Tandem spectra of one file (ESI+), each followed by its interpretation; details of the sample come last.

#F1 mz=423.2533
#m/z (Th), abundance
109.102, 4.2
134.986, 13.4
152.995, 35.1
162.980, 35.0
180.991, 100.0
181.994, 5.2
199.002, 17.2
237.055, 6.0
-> Tentative composition C20H40O7P+. Another ion of the same compound would help confirm this. Some main peaks are unassigned, so the spectrum may be mixed. tR 659 s.

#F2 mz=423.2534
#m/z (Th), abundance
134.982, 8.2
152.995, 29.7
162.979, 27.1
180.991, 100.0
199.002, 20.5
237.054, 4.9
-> Tentatively dibutyl 2-dibutoxyphosphorylbutanedioate, CCCCOC(=O)CC(C(=O)OCCCC)P(=O)(OCCCC)OCCCC (C20H39O7P, [M+H]+). Likely class: Organic phosphonic acids and derivatives. tR 692 s.
Peak assignments: 152.995 C3H6O5P+; 162.979 C4H4O5P+; 180.991 C4H6O6P+; 237.054 C8H14O6P+ (loss of C12H26O)
Candidates for C20H39O7P [M+H]+, with the chance of each: dibutyl 2-dibutoxyphosphorylbutanedioate, CCCCOC(=O)CC(C(=O)OCCCC)P(=O)(OCCCC)OCCCC: 64%; something else: 36%

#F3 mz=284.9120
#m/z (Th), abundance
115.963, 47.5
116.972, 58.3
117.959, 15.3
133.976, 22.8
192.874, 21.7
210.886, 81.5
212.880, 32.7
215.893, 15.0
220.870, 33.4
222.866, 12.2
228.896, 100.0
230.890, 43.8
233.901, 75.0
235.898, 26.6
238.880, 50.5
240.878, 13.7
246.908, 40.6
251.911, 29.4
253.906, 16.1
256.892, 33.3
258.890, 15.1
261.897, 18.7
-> Likely inorganic or metal-containing ion. tR 657 s.

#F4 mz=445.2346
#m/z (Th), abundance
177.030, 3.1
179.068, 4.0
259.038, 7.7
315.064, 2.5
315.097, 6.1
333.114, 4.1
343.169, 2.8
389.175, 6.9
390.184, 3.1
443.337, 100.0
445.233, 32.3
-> Tentative composition C20H39NaO7P+. This spectrum alone may not be enough to confirm it. Some main peaks are unassigned, so the spectrum may be mixed. tR 707 s.

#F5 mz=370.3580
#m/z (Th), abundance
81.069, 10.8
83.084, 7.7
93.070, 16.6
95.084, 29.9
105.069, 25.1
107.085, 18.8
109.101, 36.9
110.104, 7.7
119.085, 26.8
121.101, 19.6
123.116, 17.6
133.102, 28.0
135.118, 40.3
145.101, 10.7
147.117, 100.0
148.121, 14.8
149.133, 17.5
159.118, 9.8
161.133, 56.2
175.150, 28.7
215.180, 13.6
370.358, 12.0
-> Tentative composition C27H45+. The selected precursor is its M+1 isotope peak. tR 633 s.

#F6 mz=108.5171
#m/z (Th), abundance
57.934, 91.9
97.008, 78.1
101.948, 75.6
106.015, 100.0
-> Likely inorganic or metal-containing ion. This scan alone may not settle the call. tR 729 s.

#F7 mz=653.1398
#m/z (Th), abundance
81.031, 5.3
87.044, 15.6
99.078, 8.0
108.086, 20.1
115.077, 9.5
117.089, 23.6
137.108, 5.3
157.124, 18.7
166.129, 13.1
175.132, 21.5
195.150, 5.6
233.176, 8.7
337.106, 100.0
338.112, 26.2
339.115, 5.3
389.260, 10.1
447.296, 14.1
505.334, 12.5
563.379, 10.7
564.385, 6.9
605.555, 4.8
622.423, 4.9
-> Fragments with one fitting formula: 157.124 C9H17O2+, 137.108 C8H13N2+, 87.044 C4H7O2+. tR 674 s.

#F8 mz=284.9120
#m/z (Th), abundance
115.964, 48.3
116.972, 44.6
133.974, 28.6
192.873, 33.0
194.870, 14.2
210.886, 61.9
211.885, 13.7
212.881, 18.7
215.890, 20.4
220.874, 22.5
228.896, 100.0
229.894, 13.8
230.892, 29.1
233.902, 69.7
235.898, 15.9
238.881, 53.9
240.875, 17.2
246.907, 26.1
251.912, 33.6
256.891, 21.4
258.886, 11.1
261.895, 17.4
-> Likely inorganic or metal-containing ion. tR 659 s.

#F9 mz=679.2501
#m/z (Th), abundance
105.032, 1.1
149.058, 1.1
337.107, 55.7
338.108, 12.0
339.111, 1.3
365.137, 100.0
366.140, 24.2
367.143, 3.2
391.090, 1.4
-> Not annotated. tR 749 s.

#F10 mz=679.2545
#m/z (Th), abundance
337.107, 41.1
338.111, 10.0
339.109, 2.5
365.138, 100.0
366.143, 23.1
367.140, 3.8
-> Candidate ion formulas, none certain: C40H39O10+ (100% of fragment height). tR 663 s.

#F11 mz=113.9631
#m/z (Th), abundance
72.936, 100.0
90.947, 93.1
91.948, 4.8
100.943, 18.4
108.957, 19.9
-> Likely inorganic or metal-containing ion. tR 739 s.

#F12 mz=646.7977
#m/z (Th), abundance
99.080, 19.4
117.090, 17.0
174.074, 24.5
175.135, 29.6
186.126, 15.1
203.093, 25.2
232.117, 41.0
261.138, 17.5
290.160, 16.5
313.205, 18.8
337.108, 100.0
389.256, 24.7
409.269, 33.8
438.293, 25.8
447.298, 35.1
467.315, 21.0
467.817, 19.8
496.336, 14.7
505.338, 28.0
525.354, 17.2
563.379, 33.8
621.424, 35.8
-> No confident match or formula. tR 655 s.

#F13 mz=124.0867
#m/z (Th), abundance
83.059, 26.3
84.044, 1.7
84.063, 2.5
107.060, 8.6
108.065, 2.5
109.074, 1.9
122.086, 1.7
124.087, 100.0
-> Ion formula C6H10N3+; adduct and structure open. This scan alone may not settle the call. tR 730 s.

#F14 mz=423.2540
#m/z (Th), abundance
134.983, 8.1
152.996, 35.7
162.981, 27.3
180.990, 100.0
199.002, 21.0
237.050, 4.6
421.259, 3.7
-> Tentatively dibutyl 2-dibutoxyphosphorylbutanedioate, CCCCOC(=O)CC(C(=O)OCCCC)P(=O)(OCCCC)OCCCC (C20H39O7P, [M+H]+). This scan alone may not settle the call. tR 658 s.
Peak assignments: 134.983 C3H4O4P+; 152.996 C3H6O5P+; 180.990 C4H6O6P+
Candidates for C20H39O7P [M+H]+, with the chance of each: dibutyl 2-dibutoxyphosphorylbutanedioate, CCCCOC(=O)CC(C(=O)OCCCC)P(=O)(OCCCC)OCCCC: 56%; something else: 44%

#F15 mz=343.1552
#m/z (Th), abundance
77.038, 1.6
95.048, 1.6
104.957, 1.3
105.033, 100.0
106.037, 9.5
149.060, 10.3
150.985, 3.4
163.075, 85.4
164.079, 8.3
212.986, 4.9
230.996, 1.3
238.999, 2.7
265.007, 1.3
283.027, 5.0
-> Tentatively Di(propylene glycol) dibenzoate, CC(COCC(C)OC(=O)c1ccccc1)OC(=O)c1ccccc1 (C20H22O5, [M+H]+). Likely class: Benzene and substituted derivatives. tR 750 s.
Peak assignments: 105.033 C7H5O+; 149.060 C9H9O2+ (loss of C11H14O3); 163.075 C10H11O2+ (loss of C10H12O3)
Candidates for C20H22O5 [M+H]+, with the chance of each: Di(propylene glycol) dibenzoate, CC(COCC(C)OC(=O)c1ccccc1)OC(=O)c1ccccc1: 60%; 2-(2-benzoyloxypropoxy)propyl benzoate, CC(COC(=O)c1ccccc1)OCC(C)OC(=O)c1ccccc1: 11%; 3-(3-benzoyloxypropoxy)propyl benzoate, O=C(OCCCOCCCOC(=O)c1ccccc1)c1ccccc1: 10%; 2-(1-benzoyloxypropan-2-yloxy)propyl benzoate, CC(COC(=O)c1ccccc1)OC(C)COC(=O)c1ccccc1: 9%; something else: 10%

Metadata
Source: Homo sapiens
MS platform: maXis
Preparation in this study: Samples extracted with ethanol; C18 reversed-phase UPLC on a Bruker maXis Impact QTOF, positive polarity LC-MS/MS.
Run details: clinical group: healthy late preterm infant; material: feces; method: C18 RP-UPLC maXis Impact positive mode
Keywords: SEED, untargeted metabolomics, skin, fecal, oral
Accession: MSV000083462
